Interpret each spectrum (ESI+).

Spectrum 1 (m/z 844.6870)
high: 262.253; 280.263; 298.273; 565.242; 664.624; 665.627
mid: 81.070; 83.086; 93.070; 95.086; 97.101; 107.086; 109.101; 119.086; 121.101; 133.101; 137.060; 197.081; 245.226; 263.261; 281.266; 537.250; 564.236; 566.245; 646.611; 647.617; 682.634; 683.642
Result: Tentatively the lipid HexCer 42:1;O4 (C48H93NO10, [M+H]+). Estimated probability 0.59. RT 5.7 min.
Peak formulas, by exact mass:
81.070 C6H9+
83.086 C6H11+
93.070 C7H9+
95.086 C7H11+
97.101 C7H13+
107.086 C8H11+
109.101 C8H13+
119.086 C9H11+
121.101 C9H13+
133.101 C10H13+
137.060 C8H9O2+
197.081 C10H13O4+
245.226 C18H29+
262.253 C18H32N+
280.263 C18H34NO+
298.273 C18H36NO2+
646.611 C42H80NO3+
664.624 C42H82NO4+
665.627 C46H81O2+
682.634 C42H84NO5+

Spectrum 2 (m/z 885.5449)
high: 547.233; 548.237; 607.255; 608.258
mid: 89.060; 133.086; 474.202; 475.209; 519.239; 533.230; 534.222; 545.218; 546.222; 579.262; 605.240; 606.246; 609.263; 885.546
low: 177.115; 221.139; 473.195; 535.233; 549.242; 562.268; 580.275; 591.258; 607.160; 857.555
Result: Fragments with one fitting formula: 133.086 C6H13O3+, 89.060 C4H9O2+. RT 5.8 min.

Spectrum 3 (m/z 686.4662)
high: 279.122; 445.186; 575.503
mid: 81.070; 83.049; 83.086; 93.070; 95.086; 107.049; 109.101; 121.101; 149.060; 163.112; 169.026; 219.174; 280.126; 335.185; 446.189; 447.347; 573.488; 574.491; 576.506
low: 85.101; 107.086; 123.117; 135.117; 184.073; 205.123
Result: Best ion formula, uncertain: C40H64NO8+. Estimated probability 0.67. RT 5.8 min.
Candidates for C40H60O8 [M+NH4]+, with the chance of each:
CC(C)(C)c1cc(CCC(=O)OCC2(COC(=O)CCc3cc(C(C)(C)C)c(O)c(C(C)(C)C)c3)COCOC2)cc(C(C)(C)C)c1O (in silico) 15%
not listed 85%
Peak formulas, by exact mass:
81.070 C6H9+
83.049 C5H7O+
83.086 C6H11+
85.101 C6H13+
93.070 C7H9+
95.086 C7H11+
107.049 C7H7O+
107.086 C8H11+
109.101 C8H13+
121.101 C9H13+
123.117 C9H15+
135.117 C10H15+
149.060 C9H9O2+
163.112 C11H15O+
205.123 C13H17O2+
219.174 C15H23O+
279.122 C15H19O5+
335.185 C19H27O5+
445.186 C24H29O8+
447.347 C28H47O4+

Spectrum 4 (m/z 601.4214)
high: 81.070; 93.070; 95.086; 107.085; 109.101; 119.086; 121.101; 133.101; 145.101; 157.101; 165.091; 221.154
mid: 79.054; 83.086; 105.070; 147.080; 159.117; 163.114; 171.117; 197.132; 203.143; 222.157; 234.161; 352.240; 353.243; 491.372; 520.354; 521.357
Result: Fragments with one fitting formula: 171.117 C13H15+, 159.117 C12H15+, 157.101 C12H13+, 145.101 C11H13+, 133.101 C10H13+, 121.101 C9H13+, 119.086 C9H11+, 109.101 C8H13+, 107.085 C8H11+, 105.070 C8H9+, 95.086 C7H11+, 93.070 C7H9+, 83.086 C6H11+, 81.070 C6H9+, 79.054 C6H7+. Tentative formulas, best first: C35H57N2O6+ (100% of fragment height). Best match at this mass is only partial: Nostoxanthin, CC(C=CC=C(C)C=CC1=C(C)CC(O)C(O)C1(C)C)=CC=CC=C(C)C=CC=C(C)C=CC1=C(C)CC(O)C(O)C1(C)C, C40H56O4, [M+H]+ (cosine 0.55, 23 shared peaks). RT 5.7 min.

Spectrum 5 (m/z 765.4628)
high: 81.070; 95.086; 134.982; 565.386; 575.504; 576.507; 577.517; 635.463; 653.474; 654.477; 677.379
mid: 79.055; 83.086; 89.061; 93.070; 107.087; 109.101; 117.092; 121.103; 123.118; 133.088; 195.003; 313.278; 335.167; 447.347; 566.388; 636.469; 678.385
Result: Fragments with one fitting formula: 109.101 C8H13+, 95.086 C7H11+, 93.070 C7H9+, 89.061 C4H9O2+, 83.086 C6H11+, 81.070 C6H9+, 79.055 C6H7+. RT 5.7 min.

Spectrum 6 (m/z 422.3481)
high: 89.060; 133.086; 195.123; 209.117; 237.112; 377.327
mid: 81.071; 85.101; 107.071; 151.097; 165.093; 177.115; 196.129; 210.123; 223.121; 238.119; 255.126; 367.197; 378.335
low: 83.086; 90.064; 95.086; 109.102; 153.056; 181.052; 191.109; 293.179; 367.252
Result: Ion C22H48NO6+, likely [M+NH4]+ of C22H44O6; structure open. Estimated probability 0.81. RT 5.7 min.
Candidates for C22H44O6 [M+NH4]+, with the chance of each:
2-[2-[2-(2-hydroxyethoxy)ethoxy]ethoxy]ethyl tetradecanoate, CCCCCCCCCCCCCC(=O)OCCOCCOCCOCCO 38%
not listed 62%
Peak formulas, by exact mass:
81.071 C6H9+
85.101 C6H13+
109.102 C8H13+
151.097 C6H15O4+
177.115 C11H15NO+•
195.123 C8H19O5+
209.117 C12H17O3+
377.327 C21H45O5+

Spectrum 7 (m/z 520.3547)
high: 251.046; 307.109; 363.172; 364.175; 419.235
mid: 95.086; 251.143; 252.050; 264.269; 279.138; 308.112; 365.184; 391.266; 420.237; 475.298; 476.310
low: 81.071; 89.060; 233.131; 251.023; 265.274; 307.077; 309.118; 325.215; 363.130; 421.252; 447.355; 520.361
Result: [M+NH4]+ of C30H47O4P; best candidate, uncertain: bis(2,4-ditert-butylphenyl) ethyl phosphate, CCOP(=O)(Oc1ccc(C(C)(C)C)cc1C(C)(C)C)Oc1ccc(C(C)(C)C)cc1C(C)(C)C. Estimated probability 0.65. RT 5.7 min.
Candidates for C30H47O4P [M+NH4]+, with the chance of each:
bis(2,4-ditert-butylphenyl) ethyl phosphate, CCOP(=O)(Oc1ccc(C(C)(C)C)cc1C(C)(C)C)Oc1ccc(C(C)(C)C)cc1C(C)(C)C 65%
not listed 35%
Peak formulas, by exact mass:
95.086 C7H11+
251.046 C12H12O4P+
251.143 C18H19O+
264.269 C18H34N+
307.109 C16H20O4P+
363.172 C20H28O4P+
419.235 C24H36O4P+
475.298 C28H44O4P+
520.361 C30H51NO4P+ (precursor)

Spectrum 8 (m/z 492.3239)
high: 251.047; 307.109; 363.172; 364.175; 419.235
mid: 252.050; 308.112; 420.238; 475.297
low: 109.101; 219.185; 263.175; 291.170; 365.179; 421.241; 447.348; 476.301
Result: [M+NH4]+ of C28H43O4P; best candidate, uncertain: bis(2,4-ditert-butylphenyl) hydrogen phosphate, CC(C)(C)c1ccc(OP(=O)(O)Oc2ccc(C(C)(C)C)cc2C(C)(C)C)c(C(C)(C)C)c1. Likely class: Organic phosphoric acids and derivatives. Estimated probability 0.64. RT 5.7 min.
Candidates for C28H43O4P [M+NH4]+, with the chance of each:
bis(2,4-ditert-butylphenyl) hydrogen phosphate, CC(C)(C)c1ccc(OP(=O)(O)Oc2ccc(C(C)(C)C)cc2C(C)(C)C)c(C(C)(C)C)c1 64%
bis(2,6-ditert-butylphenyl) hydrogen phosphate, CC(C)(C)c1cccc(C(C)(C)C)c1OP(=O)(O)Oc1c(C(C)(C)C)cccc1C(C)(C)C 4%
bis(3,5-ditert-butylphenyl) hydrogen phosphate, CC(C)(C)c1cc(OP(=O)(O)Oc2cc(C(C)(C)C)cc(C(C)(C)C)c2)cc(C(C)(C)C)c1 3%
not listed 29%
Peak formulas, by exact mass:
251.047 C12H12O4P+
307.109 C16H20O4P+
363.172 C20H28O4P+
419.235 C24H36O4P+
475.297 C28H44O4P+

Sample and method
Organism: Zea mays
MS platform: Q-Exactive
Preparation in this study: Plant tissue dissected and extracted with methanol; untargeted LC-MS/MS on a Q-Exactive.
Treatment: untreated control
Material: corn plant tissue
Extract: methanol
Study: Corn-Bacillus Interaction V
Accession: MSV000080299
